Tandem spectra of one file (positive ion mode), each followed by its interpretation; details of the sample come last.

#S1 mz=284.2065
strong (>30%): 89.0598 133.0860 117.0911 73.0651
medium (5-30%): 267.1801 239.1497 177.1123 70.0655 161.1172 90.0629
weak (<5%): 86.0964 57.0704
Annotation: Tentatively 3,6,9,12,15-Pentaoxaheptadecan-1-ol, CCOCCOCCOCCOCCOCCO (C12H26O6, [M+NH4]+). Likely class: Organooxygen compounds. (p = 0.61). Retention 2.5 min.
Candidates for C12H26O6 [M+NH4]+, with the chance of each: 3,6,9,12,15-Pentaoxaheptadecan-1-ol, CCOCCOCCOCCOCCOCCO (0.61); other (0.39)
Peaks: 57.0704 C4H9+; 73.0651 C4H9O+; 89.0598 C4H9O2+; 117.0911 C6H13O2+; 239.1497 C10H23O6+ (loss of C2H7N); 267.1801 C12H27O6+ (loss of NH3)

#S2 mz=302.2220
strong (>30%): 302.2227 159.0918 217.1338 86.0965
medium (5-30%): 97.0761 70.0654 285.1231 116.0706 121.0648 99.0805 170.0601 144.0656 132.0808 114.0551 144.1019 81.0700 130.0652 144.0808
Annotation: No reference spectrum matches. Tentative formulas, best first: C18H28N3O+, score 0.11. Fragments with one fitting formula: 159.0918 C10H11N2+, 144.0808 C10H10N+, 132.0808 C9H10N+, 130.0652 C9H8N+, 121.0648 C8H9O+, 99.0805 C6H11O+, 97.0761 C5H9N2+, 86.0965 C5H12N+, 81.0700 C6H9+, 70.0654 C4H8N+. Retention 2.5 min.

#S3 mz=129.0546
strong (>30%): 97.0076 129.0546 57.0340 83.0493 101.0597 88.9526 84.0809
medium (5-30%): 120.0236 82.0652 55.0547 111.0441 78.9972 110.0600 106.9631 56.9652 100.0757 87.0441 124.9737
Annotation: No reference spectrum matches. No formula scored well. Mass differences fit H2O to 111.0441, CO to 101.0597, CH2O2 to 83.0493, C2H2O3 to 55.0547. Fragments with one fitting formula: 111.0441 C6H7O2+, 101.0597 C5H9O2+, 87.0441 C4H7O2+, 83.0493 C5H7O+, 57.0340 C3H5O+, 55.0547 C4H7+. Retention 2.5 min.

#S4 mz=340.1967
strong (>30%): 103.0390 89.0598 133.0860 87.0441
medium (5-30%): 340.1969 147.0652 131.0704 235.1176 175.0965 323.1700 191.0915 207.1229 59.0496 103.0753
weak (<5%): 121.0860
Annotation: Tentatively 1,4,7,10,13,16,19-heptaoxacyclohenicosan-2-one, O=C1COCCOCCOCCOCCOCCOCCO1 (C14H26O8, [M+NH4]+). (p = 0.64). Retention 2.5 min.
Candidates for C14H26O8 [M+NH4]+, with the chance of each: 1,4,7,10,13,16,19-heptaoxacyclohenicosan-2-one, O=C1COCCOCCOCCOCCOCCOCCO1 (0.64); other (0.36)
Peaks: 59.0496 C3H7O+; 87.0441 C4H7O2+; 89.0598 C4H9O2+; 103.0390 C4H7O3+; 103.0753 C5H11O2+; 121.0860 C5H13O3+; 131.0704 C6H11O3+; 147.0652 C6H11O4+; 175.0965 C8H15O4+; 191.0915 C8H15O5+; 207.1229 C9H19O5+; 235.1176 C10H19O6+; 323.1700 C14H27O8+ (loss of NH3); 340.1969 precursor

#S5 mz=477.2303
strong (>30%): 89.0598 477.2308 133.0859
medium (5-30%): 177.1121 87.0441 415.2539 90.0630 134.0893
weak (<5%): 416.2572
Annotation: Tentative composition C21H34N4NaO7+. Another ion of the same compound would help confirm this. (p = 0.74). Retention 2.5 min.
Peaks: 87.0441 C4H7O2+; 89.0598 C4H9O2+; 177.1121 C8H17O4+; 477.2308 precursor

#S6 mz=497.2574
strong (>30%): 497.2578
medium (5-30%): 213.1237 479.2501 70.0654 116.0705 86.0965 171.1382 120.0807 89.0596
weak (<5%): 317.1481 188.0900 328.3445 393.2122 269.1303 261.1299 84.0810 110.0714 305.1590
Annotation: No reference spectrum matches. No formula scored well. Fragments with one fitting formula: 171.1382 C10H19O2+, 120.0807 C8H10N+, 116.0705 C5H10NO2+, 110.0714 C5H8N3+, 89.0596 C4H9O2+, 86.0965 C5H12N+, 84.0810 C5H10N+, 70.0654 C4H8N+. Retention 2.6 min.

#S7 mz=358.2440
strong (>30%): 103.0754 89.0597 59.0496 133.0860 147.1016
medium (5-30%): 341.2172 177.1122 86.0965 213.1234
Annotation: Likely COCCOCCOCCOCCOCCOCCOCCO (C15H32O8, [M+NH4]+). Likely class: Organooxygen compounds. (p = 0.74). Retention 2.6 min.
Candidates for C15H32O8 [M+NH4]+, with the chance of each: COCCOCCOCCOCCOCCOCCOCCO (0.74); other (0.26)
Peaks: 59.0496 C3H7O+; 89.0597 C4H9O2+; 103.0754 C5H11O2+; 147.1016 C7H15O3+; 177.1122 C8H17O4+; 341.2172 C15H33O8+ (loss of NH3)

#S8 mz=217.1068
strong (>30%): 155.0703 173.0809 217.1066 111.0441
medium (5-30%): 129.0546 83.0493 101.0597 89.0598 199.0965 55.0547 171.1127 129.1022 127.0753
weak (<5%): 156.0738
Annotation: Tentatively Lactone G (AA-DEG), O=C1CCCCC(=O)OCCOCCO1 (C10H16O5, [M+H]+). (p = 0.62). Retention 2.6 min.
Candidates for C10H16O5 [M+H]+, with the chance of each: Lactone G (AA-DEG), O=C1CCCCC(=O)OCCOCCO1 (0.62); other (0.38)
Peaks: 55.0547 C4H7+; 83.0493 C5H7O+; 89.0598 C4H9O2+; 101.0597 C5H9O2+; 111.0441 C6H7O2+; 127.0753 C7H11O2+ (loss of C3H6O3); 129.0546 C6H9O3+ (loss of C4H8O2); 155.0703 C8H11O3+ (loss of C2H6O2); 173.0809 C8H13O4+ (loss of C2H4O); 199.0965 C10H15O4+ (loss of H2O); 217.1066 precursor

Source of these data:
Species: Homo sapiens
MS platform: Q Exactive
Study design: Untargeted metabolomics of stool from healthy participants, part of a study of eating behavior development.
Method: C18 RP-UHPLC, Q Exactive, positive mode
Extract: ethanol-water (9:1)
Material: stool
Clinical group: healthy
Study: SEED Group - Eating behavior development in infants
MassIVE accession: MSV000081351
